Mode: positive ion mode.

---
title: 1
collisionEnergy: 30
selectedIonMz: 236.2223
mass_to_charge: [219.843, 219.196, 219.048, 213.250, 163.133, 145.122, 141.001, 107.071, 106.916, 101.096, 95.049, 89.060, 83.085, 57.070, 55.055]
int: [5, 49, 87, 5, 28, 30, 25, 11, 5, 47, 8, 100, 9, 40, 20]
ann: [null, "C12H27O3+ (NH3 lost)", null, null, "C8H19O3+ (C4H11N lost)", null, null, "C4H11O3+ (C8H19N lost)", null, "C6H13O+ (C6H17NO2 lost)", null, null, "C6H11+ (C6H19NO3 lost)", "C4H9+ (C8H21NO3 lost)", "C4H7+ (C8H23NO3 lost)"]
Result: Likely 1-[2-(2-butoxyethoxy)ethoxy]butane, CCCCOCCOCCOCCCC (C12H26O3, [M+NH4]+). Likely class: Organooxygen compounds. It comes off at 1.0 min.
Candidates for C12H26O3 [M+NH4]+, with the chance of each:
  1-[2-(2-butoxyethoxy)ethoxy]butane, CCCCOCCOCCOCCCC (0.71)
  other (0.29)

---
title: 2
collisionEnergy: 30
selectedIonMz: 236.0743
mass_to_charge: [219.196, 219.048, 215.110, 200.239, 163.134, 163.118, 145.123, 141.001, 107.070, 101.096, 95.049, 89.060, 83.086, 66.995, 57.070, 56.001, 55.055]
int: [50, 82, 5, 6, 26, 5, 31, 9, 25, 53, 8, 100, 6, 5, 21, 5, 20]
ann: [null, "C12H11O2S+ (NH3 lost)", null, null, null, null, null, "C6H5O2S+ (C6H9N lost)", null, null, "C6H7O+ (C6H7NOS lost)", null, "C6H11+ (C6H3NO2S lost)", null, "C4H9+ (C8H5NO2S lost)", null, "C4H7+ (C8H7NO2S lost)"]
Result: [M+NH4]+ of C12H10O2S; best candidate, uncertain: Diphenylsulfone, O=S(=O)(c1ccccc1)c1ccccc1. The spectrum may be mixed. It comes off at 1.0 min.
Candidates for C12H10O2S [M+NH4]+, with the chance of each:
  Diphenylsulfone, O=S(=O)(c1ccccc1)c1ccccc1 (0.67)
  other (0.33)

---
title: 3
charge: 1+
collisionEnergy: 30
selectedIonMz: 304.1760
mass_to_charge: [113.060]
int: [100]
ann: ["C6H9O2+ (C8H17NO4 lost)"]
Result: Likely C=C(C)C(=O)OCCOCCOCCOC(=O)C(=C)C (C14H22O6, [M+NH4]+). Likely class: Carboxylic acids and derivatives. It comes off at 1.0 min.
Candidates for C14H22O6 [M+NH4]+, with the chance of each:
  C=C(C)C(=O)OCCOCCOCCOC(=O)C(=C)C (0.74)
  other (0.26)

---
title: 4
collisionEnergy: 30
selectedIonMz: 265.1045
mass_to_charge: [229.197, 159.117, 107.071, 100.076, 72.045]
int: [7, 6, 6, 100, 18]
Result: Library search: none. Ranked ion formulas (unconfirmed): C10H21N2O2S2+, score 0.09. Low-mass fragments fit 107.071 C4H11O3+, 100.076 C5H10NO+, 72.045 C3H6NO+. It comes off at 1.0 min.

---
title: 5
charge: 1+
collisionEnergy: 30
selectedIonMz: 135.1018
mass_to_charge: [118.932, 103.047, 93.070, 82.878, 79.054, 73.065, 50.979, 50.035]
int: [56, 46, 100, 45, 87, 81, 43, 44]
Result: Likely formula C6H14O3 ([M+H]+, ion C6H15O3+). It comes off at 1.0 min.

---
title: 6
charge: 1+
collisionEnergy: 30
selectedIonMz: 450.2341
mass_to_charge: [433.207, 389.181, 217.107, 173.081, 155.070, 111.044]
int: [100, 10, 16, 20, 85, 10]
ann: ["C20H33O10+ (NH3 lost)", "C18H29O9+ (C2H7NO lost)", "C10H17O5+", "C8H13O4+", "C8H11O3+", "C6H7O2+"]
Result: Likely 1,4,7,14,17,20-hexaoxacyclohexacosane-8,13,21,26-tetrone, O=C1CCCCC(=O)OCCOCCOC(=O)CCCCC(=O)OCCOCCO1 (C20H32O10, [M+NH4]+). Likely class: Carboxylic acids and derivatives. It comes off at 1.1 min.
Candidates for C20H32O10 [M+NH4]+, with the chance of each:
  1,4,7,14,17,20-hexaoxacyclohexacosane-8,13,21,26-tetrone, O=C1CCCCC(=O)OCCOCCOC(=O)CCCCC(=O)OCCOCCO1 (0.73)
  other (0.27)

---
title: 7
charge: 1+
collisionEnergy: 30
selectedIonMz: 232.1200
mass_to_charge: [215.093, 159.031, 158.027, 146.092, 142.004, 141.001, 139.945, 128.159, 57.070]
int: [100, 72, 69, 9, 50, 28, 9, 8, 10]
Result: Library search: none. No formula scored well. Losses from the precursor: NH3 to 215.093. Low-mass fragments fit 57.070 C4H9+. It comes off at 1.0 min.

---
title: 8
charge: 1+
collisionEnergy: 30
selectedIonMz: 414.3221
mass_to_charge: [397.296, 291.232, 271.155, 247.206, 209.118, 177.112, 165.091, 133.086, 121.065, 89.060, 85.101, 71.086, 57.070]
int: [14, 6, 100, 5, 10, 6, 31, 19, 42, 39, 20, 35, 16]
ann: ["C23H41O5+ (NH3 lost)", null, "C14H23O5+ (C9H21N lost)", null, "C12H17O3+", null, "C10H13O2+", null, "C8H9O+", null, "C6H13+", "C5H11+", "C4H9+"]
Result: Likely formula C23H40O5 ([M+NH4]+, ion C23H44NO5+). It comes off at 1.1 min.
Candidates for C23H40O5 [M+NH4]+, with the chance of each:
  CCCCCCC(C)(C)c1ccc(OCCOCCOCCOCCO)cc1 (0.30)
  other (0.70)

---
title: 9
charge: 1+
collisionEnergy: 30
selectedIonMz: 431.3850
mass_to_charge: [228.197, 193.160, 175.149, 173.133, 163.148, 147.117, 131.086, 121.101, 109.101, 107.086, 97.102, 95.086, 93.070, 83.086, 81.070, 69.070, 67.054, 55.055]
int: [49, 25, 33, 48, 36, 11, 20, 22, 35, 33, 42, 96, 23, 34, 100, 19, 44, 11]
ann: ["C13H26NO2+", "C13H21O+", "C13H19+", "C13H17+", "C12H19+", "C11H15+", "C10H11+", "C9H13+", "C8H13+", "C8H11+", "C7H13+", "C7H11+", "C7H9+", "C6H11+", "C6H9+", "C5H9+", "C5H7+", "C4H7+"]
Result: Ion formula probably C24H51N2O4+. This scan alone may not settle the call. It comes off at 1.1 min.

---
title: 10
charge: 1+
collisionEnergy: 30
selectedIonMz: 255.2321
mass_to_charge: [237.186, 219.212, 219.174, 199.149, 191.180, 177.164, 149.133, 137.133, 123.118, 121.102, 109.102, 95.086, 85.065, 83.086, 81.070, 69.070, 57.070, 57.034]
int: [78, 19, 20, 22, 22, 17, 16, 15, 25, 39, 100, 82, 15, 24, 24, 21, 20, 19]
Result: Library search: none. No formula scored well. Losses from the precursor: 2 H2O to 219.212. Low-mass fragments fit 137.133 C10H17+, 123.118 C9H15+, 109.102 C8H13+, 95.086 C7H11+, 85.065 C5H9O+, 83.086 C6H11+, 81.070 C6H9+, 69.070 C5H9+, 57.070 C4H9+, 57.034 C3H5O+. It comes off at 1.0 min.

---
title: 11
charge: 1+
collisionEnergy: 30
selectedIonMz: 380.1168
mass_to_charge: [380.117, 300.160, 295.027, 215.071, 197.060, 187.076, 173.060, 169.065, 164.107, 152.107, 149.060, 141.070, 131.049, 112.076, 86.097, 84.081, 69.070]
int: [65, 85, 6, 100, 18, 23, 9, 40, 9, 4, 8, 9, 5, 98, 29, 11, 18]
ann: ["C18H22NO6S+ (precursor)", "C18H22NO3+ (SO3 lost)", "C13H11O6S+ (C5H11N lost)", "C13H11O3+ (C5H11NO3S lost)", "C13H9O2+ (C5H13NO4S lost)", "C12H11O2+ (C6H11NO4S lost)", "C11H9O2+", "C12H9O+", "C10H14NO+", "C9H14NO+", "C9H9O2+", "C11H9+", "C9H7O+", "C6H10NO+", "C5H12N+", "C5H10N+", "C5H9+"]
Result: Likely formula C18H21NO6S ([M+H]+, ion C18H22NO6S+). It comes off at 1.0 min.
Candidates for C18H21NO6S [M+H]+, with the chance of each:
  O=C(C=CC=CC=Cc1ccc(OS(=O)(=O)O)c(O)c1)N1CCCCC1 (in silico) (0.05)
  O=C(C=CC=CC=Cc1ccc(O)c(OS(=O)(=O)O)c1)N1CCCCC1 (in silico) (0.05)
  other (0.90)

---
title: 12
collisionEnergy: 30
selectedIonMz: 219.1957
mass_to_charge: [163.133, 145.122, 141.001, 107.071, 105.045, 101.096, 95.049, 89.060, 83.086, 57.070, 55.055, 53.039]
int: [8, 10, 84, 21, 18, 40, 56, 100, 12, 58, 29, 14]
ann: ["C8H19O3+ (C4H8 lost)", "C8H17O2+ (C4H10O lost)", null, "C4H11O3+ (C8H16 lost)", null, "C6H13O+ (C6H14O2 lost)", null, null, "C6H11+ (C6H16O3 lost)", "C4H9+ (C8H18O3 lost)", "C4H7+ (C8H20O3 lost)", "C4H5+ (C8H22O3 lost)"]
Result: [M+H]+ of C12H26O3; best candidate, uncertain: 1-[2-(2-butoxyethoxy)ethoxy]butane, CCCCOCCOCCOCCCC. It comes off at 1.0 min.
Candidates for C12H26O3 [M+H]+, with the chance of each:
  1-[2-(2-butoxyethoxy)ethoxy]butane, CCCCOCCOCCOCCCC (0.66)
  other (0.34)

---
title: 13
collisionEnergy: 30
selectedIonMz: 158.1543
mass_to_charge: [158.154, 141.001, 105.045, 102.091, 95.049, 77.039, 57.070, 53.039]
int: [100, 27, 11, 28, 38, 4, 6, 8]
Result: Likely formula C9H19NO ([M+H]+, ion C9H20NO+). It comes off at 1.0 min.

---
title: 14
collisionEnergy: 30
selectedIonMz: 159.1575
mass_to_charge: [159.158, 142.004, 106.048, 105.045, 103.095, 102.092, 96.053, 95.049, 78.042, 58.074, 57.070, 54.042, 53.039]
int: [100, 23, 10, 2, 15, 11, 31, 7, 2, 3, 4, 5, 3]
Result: Ion formula probably C9H20NO+. What was isolated is the M+1 isotope of that ion. It comes off at 1.1 min.

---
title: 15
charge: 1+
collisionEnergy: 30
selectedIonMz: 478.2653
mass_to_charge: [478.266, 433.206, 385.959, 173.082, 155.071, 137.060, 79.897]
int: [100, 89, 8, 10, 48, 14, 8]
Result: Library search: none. No formula scored well. Low-mass fragments fit 155.071 C8H11O3+, 137.060 C8H9O2+. It comes off at 1.1 min.

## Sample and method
Acquired on: Thermo Q Exactive Plus Orbitrap
Study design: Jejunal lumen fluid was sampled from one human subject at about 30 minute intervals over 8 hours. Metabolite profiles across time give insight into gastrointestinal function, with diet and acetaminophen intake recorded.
This injection: run type: pooled QC; method: HILIC, positive mode; material: Jejunum
Dataset: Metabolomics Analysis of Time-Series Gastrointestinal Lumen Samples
